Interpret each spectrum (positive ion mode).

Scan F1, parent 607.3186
124.077|183 "C7H10NO+"
136.077|52 "C8H10NO+"
138.093|70 "C8H12NO+"
164.072|150 "C9H10NO2+"
180.104|999 "C10H14NO2+"
182.083|61 "C9H12NO3+"
287.142|65
303.173|520
482.233|182
Interpretation: Likely formula C33H42N4O7 ([M+H]+, ion C33H43N4O7+). Class: Tetrapyrroles and derivatives. A better scan would help confirm this. (p = 0.75). Eluted at 326 s.

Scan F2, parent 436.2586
55.055|363 "C4H7+"
67.055|176 "C5H7+"
69.071|134 "C5H9+"
71.050|140 "C4H7O+"
79.055|244 "C6H7+"
81.071|279 "C6H9+"
83.050|134 "C5H7O+"
83.086|207 "C6H11+"
93.071|260 "C7H9+"
95.086|195 "C7H11+"
97.066|238 "C6H9O+"
97.102|587 "C7H13+"
107.087|287 "C8H11+"
109.102|112 "C8H13+"
121.102|311 "C9H13+"
125.097|488 "C8H13O+"
131.087|162 "C10H11+"
149.098|196 "C10H13O+"
177.092|143 "C11H13O2+"
185.118|348 "C10H17O3+"
189.114|449 "C9H17O4+"
195.103|148 "C11H15O3+"
213.114|280 "C11H17O4+"
213.150|135 "C12H21O3+"
355.215|326 "C19H31O6+"
383.205|125 "C20H31O7+"
383.249|118
401.219|999 "C20H33O8+"
Interpretation: Likely formula C20H34O9 ([M+NH4]+, ion C20H38NO9+). A better scan would help confirm this. (p = 0.87). Eluted at 323 s.

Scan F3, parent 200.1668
55.055|141 "C4H7+"
55.935|222
67.055|473 "C5H7+"
69.071|256 "C5H9+"
71.050|154 "C4H7O+"
79.055|65 "C6H7+"
81.071|999 "C6H9+"
83.086|82 "C6H11+"
85.066|370 "C5H9O+"
91.055|58 "C7H7+"
93.071|58 "C7H9+"
95.086|846 "C7H11+"
99.081|58 "C6H11O+"
105.071|66 "C8H9+"
119.087|94 "C9H11+"
121.102|55 "C9H13+"
123.118|96 "C9H15+"
128.952|339
135.947|113
137.134|60 "C10H17+"
146.963|221
147.118|283 "C11H15+"
153.957|80
158.963|76
165.129|196 "C11H17O+"
176.973|68
183.140|119 "C11H19O2+"
200.166|64 "precursor"
Interpretation: Ion formula C11H22NO2+; adduct and structure open. A better scan would help confirm this. (p = 0.90). Eluted at 314 s.

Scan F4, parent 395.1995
69.070|51 "C5H9+"
79.055|66 "C6H7+"
81.071|107 "C6H9+"
93.071|61 "C7H9+"
96.082|66 "C6H10N+"
105.071|74 "C8H9+"
107.050|62 "C7H7O+"
107.086|49 "C8H11+"
120.082|180 "C8H10N+"
124.077|252 "C7H10NO+"
164.072|54 "C9H10NO2+"
196.114|59 "C14H14N+"
198.093|148 "C13H12NO+"
211.100|57
212.109|335 "C14H14NO+"
226.125|409 "C15H16NO+"
254.120|54 "C16H16NO2+"
270.114|63 "C16H16NO3+"
271.123|999
272.131|559 "C16H18NO3+"
359.176|41 "C23H23N2O2+"
377.187|74 "C23H25N2O3+"
395.200|996 "precursor"
Interpretation: Likely formula C23H26N2O4 ([M+H]+, ion C23H27N2O4+). A better scan would help confirm this. (p = 0.74). Eluted at 320 s.

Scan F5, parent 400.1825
69.071|150 "C5H9+"
81.071|125 "C6H9+"
93.071|43 "C7H9+"
109.066|119 "C7H9O+"
109.102|50 "C8H13+"
111.118|59 "C8H15+"
126.023|999 "C2H8NO3S+"
137.061|673 "C8H9O2+"
139.113|56 "C9H15O+"
149.061|55 "C9H9O2+"
163.077|148 "C10H11O2+"
177.093|677
189.093|60 "C12H13O2+"
191.110|58 "C9H19O2S+"
257.156|125
264.128|134 "C11H22NO4S+"
275.167|232
400.181|78 "precursor"
Interpretation: Ion formula probably C19H30NO6S+. A better scan would help confirm this. (p = 0.70). Eluted at 314 s.
Structure candidates for C19H29NO6S [M+H]+, most likely first: 11% Cc1cc(O)cc2c1OC(C)(CCCC(C)C(=O)NCCS(=O)(=O)O)CC2 (in silico); 89% something else

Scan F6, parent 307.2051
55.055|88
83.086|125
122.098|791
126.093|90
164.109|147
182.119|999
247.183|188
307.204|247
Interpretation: Losses from the precursor: C2H4O2 to 247.183. Tentative formulas, best first: C17H27N2O3+, score 0.55. Top candidate: [M+H]+ of C17H26N2O3. If C17H27N2O3+: fragment formulas: 247.183 C15H23N2O+, 182.119 C10H16NO2+, 164.109 C10H14NO+, 126.093 C7H12NO+, 122.098 C8H12N+, 83.086 C6H11+, 55.055 C4H7+. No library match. Eluted at 326 s.

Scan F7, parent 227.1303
55.019|45 "C3H3O+"
55.055|116 "C4H7+"
67.055|121 "C5H7+"
69.071|80 "C5H9+"
79.055|211 "C6H7+"
81.071|176 "C6H9+"
83.050|45 "C5H7O+"
83.086|85 "C6H11+"
91.055|60 "C7H7+"
93.071|362 "C7H9+"
95.050|57 "C6H7O+"
95.086|447 "C7H11+"
99.045|47 "C5H7O2+"
105.071|53 "C8H9+"
107.050|70 "C7H7O+"
107.087|244 "C8H11+"
109.066|94 "C7H9O+"
117.071|89 "C9H9+"
119.087|85 "C9H11+"
121.103|129 "C9H13+"
123.082|103 "C8H11O+"
135.118|410 "C10H15+"
145.103|197 "C11H13+"
163.113|587 "C11H15O+"
169.087|74 "C9H13O3+"
181.124|151 "C11H17O2+"
209.119|40 "C12H17O3+"
227.130|999 "precursor"
Interpretation: Likely formula C12H18O4 ([M+H]+, ion C12H19O4+). A better scan would help confirm this. (p = 0.85). Eluted at 314 s.

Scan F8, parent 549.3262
85.918|53
93.071|107 "C7H9+"
95.087|48 "C7H11+"
105.071|59 "C8H9+"
107.087|109 "C8H11+"
119.087|103 "C9H11+"
121.066|55 "C8H9O+"
126.023|555 "C2H8NO3S+"
145.103|80 "C11H13+"
147.119|67
151.823|49
155.088|59
157.102|119 "C12H13+"
159.118|65 "C12H15+"
171.118|105 "C13H15+"
197.135|132
199.150|118
208.065|78 "C7H14NO4S+"
224.062|66
225.165|63 "C17H21+"
253.198|57
268.811|49
335.241|155
460.256|185 "C26H38NO4S+"
478.266|999 "C26H40NO5S+"
494.556|57
496.277|247 "C26H42NO6S+"
514.287|101 "C26H44NO7S+"
Interpretation: Likely formula C26H45NO8S ([M+NH4]+, ion C26H49N2O8S+). Class: Steroids and steroid derivatives. (p = 0.81). Eluted at 316 s.
Structure candidates for C26H45NO8S [M+NH4]+, most likely first: 7% CC(CCC(=O)NCCS(=O)(=O)O)C1CCC2(O)C3C(O)CC4CC(O)CC(O)C4(C)C3CCC12C; 4% CC(CCC(=O)NCCS(=O)(=O)O)C1CCC2C3C(O)CC4C(O)C(O)CCC4(C)C3CC(O)C12C; 89% something else

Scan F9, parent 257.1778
55.019|156 "C3H3O+"
55.055|135 "C4H7+"
67.055|239 "C5H7+"
71.050|146 "C4H7O+"
71.086|278 "C5H11+"
79.055|423 "C6H7+"
81.071|206 "C6H9+"
93.071|75 "C7H9+"
95.050|100 "C6H7O+"
95.086|276 "C7H11+"
97.066|796 "C6H9O+"
99.081|262 "C6H11O+"
109.102|200 "C8H13+"
113.061|435 "C6H9O2+"
119.087|115 "C9H11+"
123.082|218 "C8H11O+"
125.061|297 "C7H9O2+"
127.113|199 "C8H15O+"
133.102|137 "C10H13+"
137.098|113 "C9H13O+"
155.108|114 "C9H15O2+"
161.133|131 "C12H17+"
175.150|182 "C13H19+"
183.082|89
193.161|932 "C13H21O+"
211.078|159
221.156|999 "C14H21O2+"
239.167|584 "C14H23O3+"
Interpretation: Likely formula C14H24O4 ([M+H]+, ion C14H25O4+). A better scan would help confirm this. (p = 0.77). Eluted at 314 s.

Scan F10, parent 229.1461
55.019|60 "C3H3O+"
55.055|58 "C4H7+"
67.055|162 "C5H7+"
69.071|111 "C5H9+"
79.055|129 "C6H7+"
81.071|439 "C6H9+"
91.055|176 "C7H7+"
93.071|78 "C7H9+"
95.086|81 "C7H11+"
97.066|82 "C6H9O+"
105.071|229 "C8H9+"
107.050|45 "C7H7O+"
107.087|133 "C8H11+"
109.066|94 "C7H9O+"
109.102|47 "C8H13+"
119.087|265 "C9H11+"
121.102|102 "C9H13+"
123.081|69 "C8H11O+"
123.118|220 "C9H15+"
129.071|46 "C10H9+"
133.102|57 "C10H13+"
147.118|676 "C11H15+"
157.103|138 "C12H13+"
165.129|277 "C11H17O+"
175.113|195 "C12H15O+"
183.140|47 "C11H19O2+"
193.124|64 "C12H17O2+"
229.146|999 "precursor"
Interpretation: Probably FA 12:2;O2, C12H20O4, as [M+H]+. A better scan would help confirm this. (p = 0.78). Eluted at 322 s.

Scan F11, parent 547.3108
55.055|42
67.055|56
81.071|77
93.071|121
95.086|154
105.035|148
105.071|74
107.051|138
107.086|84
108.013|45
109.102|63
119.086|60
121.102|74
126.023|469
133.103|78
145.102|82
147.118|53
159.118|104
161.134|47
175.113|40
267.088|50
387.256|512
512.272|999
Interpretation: Losses from the precursor: H2O + NH3 to 512.272. Fragments with one fitting formula: 121.102 C9H13+, 109.102 C8H13+, 107.086 C8H11+, 93.071 C7H9+, 81.071 C6H9+, 67.055 C5H7+. No formula scored well. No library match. Eluted at 324 s.

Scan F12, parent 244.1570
55.055|66 "C4H7+"
67.055|63 "C5H7+"
69.071|53 "C5H9+"
79.055|98 "C6H7+"
81.071|187 "C6H9+"
83.087|45 "C6H11+"
91.055|41 "C7H7+"
93.071|124 "C7H9+"
95.087|176 "C7H11+"
107.087|117 "C8H11+"
109.066|476 "C7H9O+"
111.046|49 "C6H7O2+"
121.102|66 "C9H13+"
123.082|208 "C8H11O+"
135.118|203 "C10H15+"
145.103|115 "C11H13+"
163.113|332 "C11H15O+"
167.109|84 "C10H15O2+"
169.088|763 "C9H13O3+"
181.124|128 "C11H17O2+"
209.119|47 "C12H17O3+"
227.096|45
227.130|999 "C12H19O4+"
Interpretation: Ion formula probably C12H22NO4+. Another ion of the same compound would help confirm this. (p = 0.59). Eluted at 315 s.

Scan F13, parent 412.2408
55.055|237 "C4H7+"
67.055|674 "C5H7+"
69.071|140 "C5H9+"
71.086|180 "C5H11+"
79.055|168 "C6H7+"
81.071|902 "C6H9+"
83.086|156 "C6H11+"
91.055|105 "C7H7+"
93.071|130 "C7H9+"
95.086|546 "C7H11+"
97.102|516 "C7H13+"
99.081|229 "C6H11O+"
105.071|148 "C8H9+"
107.086|261 "C8H11+"
109.102|262 "C8H13+"
121.102|99 "C9H13+"
125.097|375 "C8H13O+"
133.103|103
151.114|102 "C10H15O+"
161.134|115 "C12H17+"
173.133|126 "C13H17+"
179.145|148 "C12H19O+"
189.114|567 "C9H17O4+"
259.208|101 "C15H31OS+"
277.219|999 "C15H33O2S+"
279.235|851
295.229|327
390.007|145
Interpretation: Likely formula C18H34O7S ([M+NH4]+, ion C18H38NO7S+). (p = 0.85). Eluted at 317 s.

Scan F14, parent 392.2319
55.055|271 "C4H7+"
57.034|148 "C3H5O+"
59.050|182 "C3H7O+"
67.055|208 "C5H7+"
69.071|248 "C5H9+"
79.055|171 "C6H7+"
81.071|360 "C6H9+"
93.071|184 "C7H9+"
95.086|313 "C7H11+"
97.066|999 "C6H9O+"
99.045|405 "C5H7O2+"
101.061|389 "C5H9O2+"
107.087|132 "C8H11+"
109.066|433 "C7H9O+"
109.102|113 "C8H13+"
111.045|112 "C6H7O2+"
111.082|145 "C7H11O+"
113.061|580 "C6H9O2+"
115.076|296 "C6H11O2+"
119.086|105 "C9H11+"
121.102|157 "C9H13+"
123.082|428 "C8H11O+"
125.097|117 "C8H13O+"
131.072|215 "C6H11O3+"
137.098|106 "C9H13O+"
139.113|116 "C9H15O+"
157.088|108 "C8H13O3+"
169.087|256 "C9H13O3+"
Interpretation: Likely formula C18H30O8 ([M+NH4]+, ion C18H34NO8+). A better scan would help confirm this. (p = 0.90). Eluted at 326 s.
Structure candidates for C18H30O8 [M+NH4]+, most likely first: 7% CC(OCC1CO1)C(OCC1CO1)C(OCC1CO1)C(C)OCC1CO1; 4% C(OCC(COCC1CO1)C(COCC1CO1)COCC1CO1)C1CO1; 89% something else

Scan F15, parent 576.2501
105.035|999 "C7H5O+"
107.050|438 "C7H7O+"
127.040|76 "C6H7O3+"
137.062|124 "C8H9O2+"
178.153|52
243.739|59
267.089|574 "C13H15O6+"
468.834|67
Interpretation: Ion formula probably C29H38NO11+. (p = 0.69). Eluted at 319 s.

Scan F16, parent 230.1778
55.055|91 "C4H7+"
57.071|54 "C4H9+"
67.055|87 "C5H7+"
69.071|176 "C5H9+"
81.071|130 "C6H9+"
83.086|214 "C6H11+"
93.071|125 "C7H9+"
95.087|57 "C7H11+"
97.066|74 "C6H9O+"
100.077|45 "C5H10NO+"
107.087|88 "C8H11+"
111.082|53 "C7H11O+"
121.102|43 "C9H13+"
149.134|196 "C11H17+"
159.119|41 "C12H15+"
166.161|206 "C11H20N+"
167.145|72 "C11H19O+"
184.171|61 "C11H22NO+"
212.166|999 "C12H22NO2+"
Interpretation: Likely formula C12H23NO3 ([M+H]+, ion C12H24NO3+). A better scan would help confirm this. (p = 0.91). Eluted at 313 s.
Structure candidates for C12H23NO3 [M+H]+, most likely first: 19% 12-amino-12-oxododecanoic acid, NC(=O)CCCCCCCCCCC(=O)O (in silico); 81% something else

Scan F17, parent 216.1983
55.055|607 "C4H7+"
57.071|264 "C4H9+"
67.055|137 "C5H7+"
69.071|572 "C5H9+"
71.050|93 "C4H7O+"
71.086|129 "C5H11+"
79.055|100 "C6H7+"
81.071|435 "C6H9+"
83.086|808 "C6H11+"
86.061|81 "C4H8NO+"
93.071|222 "C7H9+"
95.087|317 "C7H11+"
97.066|236 "C6H9O+"
97.102|556 "C7H13+"
100.077|107 "C5H10NO+"
107.087|389 "C8H11+"
109.102|108 "C8H13+"
111.081|171 "C7H11O+"
114.092|85 "C6H12NO+"
121.102|292 "C9H13+"
123.118|90 "C9H15+"
125.097|157
135.118|93 "C10H15+"
139.113|86 "C9H15O+"
163.150|999 "C12H19+"
181.160|602 "C12H21O+"
198.187|352 "C12H24NO+"
216.198|184 "precursor"
Interpretation: Ion formula C12H26NO2+; adduct and structure open. A better scan would help confirm this. (p = 0.98). Eluted at 321 s.
Structure candidates for C12H25NO2 [M+H]+, most likely first: 14% 12-hydroxydodecanamide, NC(=O)CCCCCCCCCCCO; 7% 3-hydroxydodecanamide, CCCCCCCCCC(O)CC(N)=O; 79% something else

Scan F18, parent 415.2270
51.974|53
55.055|130 "C4H7+"
83.086|173 "C6H11+"
87.871|59
87.876|62
107.050|143 "C7H7O+"
108.082|733 "C7H10N+"
114.076|71
123.045|596 "C7H7O2+"
126.092|162 "C7H12NO+"
150.093|221 "C9H12NO+"
166.088|278 "C9H12NO2+"
168.104|999 "C9H14NO2+"
177.833|72
180.103|93 "C10H14NO2+"
222.903|75
230.119|194 "C14H16NO2+"
260.131|103 "C15H18NO3+"
275.177|100
290.141|613 "C16H20NO4+"
293.188|436
415.224|532 "precursor"
Interpretation: Ion formula probably C23H31N2O5+. (p = 0.50). Eluted at 318 s.

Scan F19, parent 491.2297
67.055|45 "C5H7+"
69.071|48 "C5H9+"
70.029|53 "C3H4NO+"
79.055|67 "C6H7+"
81.071|58 "C6H9+"
88.040|999 "C3H6NO2+"
91.055|108 "C7H7+"
95.087|44 "C7H11+"
105.071|110 "C8H9+"
107.086|47 "C8H11+"
119.087|85 "C9H11+"
120.012|89 "C3H6NO2S+"
133.102|40 "C10H13+"
189.165|48 "C14H21+"
402.179|296 "C19H32NO4S2+"
491.229|281 "precursor"
Interpretation: Likely formula C22H38N2O6S2 ([M+H]+, ion C22H39N2O6S2+). (p = 0.74). Eluted at 326 s.

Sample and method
Species: Mus musculus
Instrument: Q Exactive
Study: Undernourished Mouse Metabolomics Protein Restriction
